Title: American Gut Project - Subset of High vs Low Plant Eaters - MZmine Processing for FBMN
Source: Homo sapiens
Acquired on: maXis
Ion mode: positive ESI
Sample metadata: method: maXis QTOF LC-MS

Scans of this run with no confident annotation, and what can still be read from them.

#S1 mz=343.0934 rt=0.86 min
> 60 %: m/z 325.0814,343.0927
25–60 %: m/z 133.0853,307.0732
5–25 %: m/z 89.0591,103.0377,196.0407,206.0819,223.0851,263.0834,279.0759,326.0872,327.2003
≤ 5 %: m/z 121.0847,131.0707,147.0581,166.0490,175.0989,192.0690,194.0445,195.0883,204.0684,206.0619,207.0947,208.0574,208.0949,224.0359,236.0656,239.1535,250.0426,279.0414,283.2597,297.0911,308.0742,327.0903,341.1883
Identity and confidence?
Tentative formulas, best first: C12H20N2NaO6S+ (score 0.13, explains 63%). Mass differences fit H2O to 325.0814, CH2O2 + H2O to 279.0759. Small ions: 89.0591 C4H9O2+. Commonly read as 89.0591 (polyethylene glycol unit), though other structures fit.

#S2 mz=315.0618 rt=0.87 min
> 60 %: m/z 279.0381,297.0495 [C15H9N2O5+]
25–60 %: m/z 195.0576,298.0566 [C15H10N2O5+•],315.0605 [C15H11N2O6+ (precursor)]
5–25 %: m/z 89.0608,133.0818,147.0664,153.0498,166.0544,169.0661,171.9780,179.0611 [C12H7N2+],180.9788,194.0106,194.9989,198.9944,206.0492,208.9819,223.0626,225.0533 [C14H9O3+],235.0509,248.0383,251.0456,251.0803,253.0566,270.0605,279.0067,286.0029,296.9915,297.1485
≤ 5 %: m/z 152.0426,195.1223,257.0428 [C14H9O5+],271.0083,295.1020
Identity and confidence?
Ion formula probably C15H11N2O6+.

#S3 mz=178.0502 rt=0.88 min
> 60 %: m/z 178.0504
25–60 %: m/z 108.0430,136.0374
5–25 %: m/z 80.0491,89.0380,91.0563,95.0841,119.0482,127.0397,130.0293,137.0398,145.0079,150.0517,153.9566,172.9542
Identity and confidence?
Ion formula probably C9H8NO3+.

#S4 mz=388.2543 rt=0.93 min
> 60 %: m/z 133.0858 [C6H13O3+ (piece *CCOCCOCCO)],371.2278 [C16H35O9+]
25–60 %: m/z 89.0595 [C4H9O2+ (piece *CCOCCO)],177.1127 [C8H17O4+ (piece *CCOCCOCCOCCO)],196.0607
5–25 %: m/z 134.0899,136.0383,178.0493,207.0549,221.1382,263.0481,283.1760 [C12H27O7+ (piece *OCCOCCOCCOCCOCCOCCO)],291.0467,309.0488,327.2039,372.2345
≤ 5 %: m/z 87.0250,91.0586,91.0750,135.0970,178.1121,179.1221,188.9918,193.1125,195.1208,195.8408,218.0451,221.1081,235.0516,239.1520,245.1135,252.9952,264.0526,284.1865,362.9674,374.2434
What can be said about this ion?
[M+NH4]+ of C16H34O9, probably Octaethylene glycol, OCCOCCOCCOCCOCCOCCOCCOCCO.
Candidates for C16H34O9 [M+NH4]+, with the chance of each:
  Octaethylene glycol, OCCOCCOCCOCCOCCOCCOCCOCCO (87%)
  none of these (13%)

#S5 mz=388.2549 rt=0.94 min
> 60 %: m/z 89.0594 [C4H9O2+],133.0864 [C6H13O3+],371.2303
25–60 %: m/z 177.1122 [C8H17O4+]
5–25 %: m/z 136.0392,178.0516,178.1158,196.0605,207.0567,221.1394,263.0456,291.0421,309.0522,327.2028,372.2294
≤ 5 %: m/z 87.0430,90.0630,103.0395,107.0711,108.0435,125.1335,131.0687,134.0875,175.0961,179.0575,197.0584,215.0332,222.1410,223.0497,239.1461,259.9250,265.1711,283.1786,353.2202,371.0815,373.2411
Identity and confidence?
Ion formula probably C16H38NO9+. This scan alone may not settle the call.

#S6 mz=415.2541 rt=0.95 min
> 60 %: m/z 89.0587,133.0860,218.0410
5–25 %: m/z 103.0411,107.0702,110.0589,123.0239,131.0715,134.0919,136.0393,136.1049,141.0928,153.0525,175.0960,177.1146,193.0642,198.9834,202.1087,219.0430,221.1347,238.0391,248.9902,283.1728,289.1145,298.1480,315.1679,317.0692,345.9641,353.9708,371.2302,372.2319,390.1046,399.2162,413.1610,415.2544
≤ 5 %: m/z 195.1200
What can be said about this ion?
The ion is C18H39O10+.

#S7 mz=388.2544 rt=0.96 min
> 60 %: m/z 89.0593 [C4H9O2+ (piece *CCOCCO)],133.0855 [C6H13O3+ (piece *CCOCCOCCO)],371.2283 [C16H35O9+]
25–60 %: m/z 177.1132,196.0602
5–25 %: m/z 134.0900,136.0397,178.0510,178.1151,179.0595,221.1371,263.0516,283.1763 [C15H25NO4+•],309.0500,327.2018 [C14H31O8+ (piece *OCCOCCOCCOCCOCCOCCOCCO)],372.2344,388.2558 [C16H38NO9+ (precursor)]
≤ 5 %: m/z 87.0441 [C4H7O2+],89.0171,90.0667,91.0628,103.0387,107.0696,122.0581,131.0737,135.1040,175.0963 [C8H15O4+],185.0164,195.1230,231.9532,239.1485,291.0359,353.2152,362.9635,371.0805,372.1922
Identity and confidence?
[M+NH4]+ of C16H34O9, probably Octaethylene glycol, OCCOCCOCCOCCOCCOCCOCCOCCO. Class: Organooxygen compounds.
Candidates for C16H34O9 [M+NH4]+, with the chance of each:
  Octaethylene glycol, OCCOCCOCCOCCOCCOCCOCCOCCO (88%)
  none of these (12%)

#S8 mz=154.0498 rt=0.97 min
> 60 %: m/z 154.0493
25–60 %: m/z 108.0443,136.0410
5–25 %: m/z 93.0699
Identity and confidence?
C7H8NO3+; most likely C7H7NO3 as [M+H]+. No structure assigned.

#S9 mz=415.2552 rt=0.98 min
> 60 %: m/z 133.0852 [C6H13O3+],218.0426
25–60 %: m/z 89.0597 [C4H9O2+]
5–25 %: m/z 107.0693 [C4H11O3+],177.1113 [C8H17O4+],219.0449,239.1522,371.2311,415.2565 [C18H39O10+ (precursor)]
≤ 5 %: m/z 85.1030,90.0639,109.0984,131.0679,136.0396,139.0690,145.0504,147.0708,195.1252,196.0537,197.1122,233.0155,267.9724,279.1426,301.0795,303.9804,334.9830,348.1950,353.1755,355.2241,372.2360,394.8094,395.1973,397.1038,413.1355,413.2574,413.3738
Identity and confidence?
The ion is C18H39O10+.

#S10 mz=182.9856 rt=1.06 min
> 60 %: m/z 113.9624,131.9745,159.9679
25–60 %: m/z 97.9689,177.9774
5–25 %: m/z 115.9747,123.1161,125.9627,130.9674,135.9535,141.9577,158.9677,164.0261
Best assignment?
Reads as inorganic or metal-containing ion.

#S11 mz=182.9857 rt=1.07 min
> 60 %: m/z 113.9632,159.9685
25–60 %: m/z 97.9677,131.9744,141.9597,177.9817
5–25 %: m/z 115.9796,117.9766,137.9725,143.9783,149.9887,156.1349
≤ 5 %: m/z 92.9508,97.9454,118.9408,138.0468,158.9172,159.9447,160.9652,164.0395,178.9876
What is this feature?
Reads as inorganic or metal-containing ion.

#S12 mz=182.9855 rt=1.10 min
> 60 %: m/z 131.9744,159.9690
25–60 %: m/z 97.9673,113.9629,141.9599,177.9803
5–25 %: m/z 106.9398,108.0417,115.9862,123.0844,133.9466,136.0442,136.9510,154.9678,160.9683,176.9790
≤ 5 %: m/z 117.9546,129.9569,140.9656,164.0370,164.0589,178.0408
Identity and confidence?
Reads as inorganic or metal-containing ion.

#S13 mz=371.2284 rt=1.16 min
> 60 %: m/z 89.0592 [C4H9O2+ (piece *CCOCCO)],133.0856 [C6H13O3+ (piece *CCOCCOCCO)]
5–25 %: m/z 107.0691 [C4H11O3+ (piece *OCCOCCO)],177.1114 [C8H17O4+ (piece *CCOCCOCCOCCO)],221.1390 [C10H21O5+ (piece *CCOCCOCCOCCOCCO)],327.2025 [C14H31O8+],371.2298 [C16H35O9+ (precursor)]
≤ 5 %: m/z 87.0383,91.0734,101.0595,111.0446,120.0183,129.0546 [C6H9O3+],131.0682,132.0504,134.0870,135.0886,147.0634,159.0896,178.1168,188.0181,189.1133,222.1431,263.9630,265.1718,283.1615,283.1819,287.9184,324.0385,325.0619,343.0284,345.0405,346.9940,348.1516,348.1906,369.1862
Identity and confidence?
[M+H]+ of C16H34O9, probably Octaethylene glycol, OCCOCCOCCOCCOCCOCCOCCOCCO. Class: Organooxygen compounds.
Candidates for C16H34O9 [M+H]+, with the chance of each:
  Octaethylene glycol, OCCOCCOCCOCCOCCOCCOCCOCCO (89%)
  none of these (11%)

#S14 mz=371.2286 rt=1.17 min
> 60 %: m/z 89.0588 [C4H9O2+],133.0860 [C6H13O3+]
5–25 %: m/z 87.0424,107.0734,134.0877,177.1139,221.1393,283.1770,327.2029,371.2281 [C16H35O9+ (precursor)]
≤ 5 %: m/z 74.9501,90.0598,95.0829,111.0455,114.1466,117.0940,124.0824,129.0551,135.0998,147.0662,151.1446,166.0857,177.1730,178.1141,180.0631,189.1586,206.0448,210.0623,219.1207,239.1538,258.0713,291.1882,328.4078,355.2180,360.2499,369.2694
Annotation?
The ion is C16H35O9+. This scan alone may not settle the call.

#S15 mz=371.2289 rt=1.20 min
> 60 %: m/z 89.0592 [C4H9O2+ (piece *CCOCCO)],133.0855 [C6H13O3+ (piece *CCOCCOCCO)]
25–60 %: m/z 177.1130
5–25 %: m/z 90.0623,107.0705 [C4H11O3+ (piece *OCCOCCO)],147.0654 [C6H11O4+],283.1743 [C12H27O7+ (piece *OCCOCCOCCOCCOCCOCCO)],371.2285 [C16H35O9+ (precursor)]
≤ 5 %: m/z 85.0980,87.0420,91.0753,101.0589,113.1323,117.9573,131.0703,132.0645,134.0609,134.0870,151.0972,175.0998,192.0161,195.1260,196.0605,221.1327,222.2617,223.1487,239.1501,277.0772,293.7919,310.3099,318.1574,324.1341,327.2011,355.0899,363.2059,364.3925
Which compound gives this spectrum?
[M+H]+ of C16H34O9, probably Octaethylene glycol, OCCOCCOCCOCCOCCOCCOCCOCCO. Class: Organooxygen compounds.
Candidates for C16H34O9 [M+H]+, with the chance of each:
  Octaethylene glycol, OCCOCCOCCOCCOCCOCCOCCOCCO (90%)
  none of these (10%)
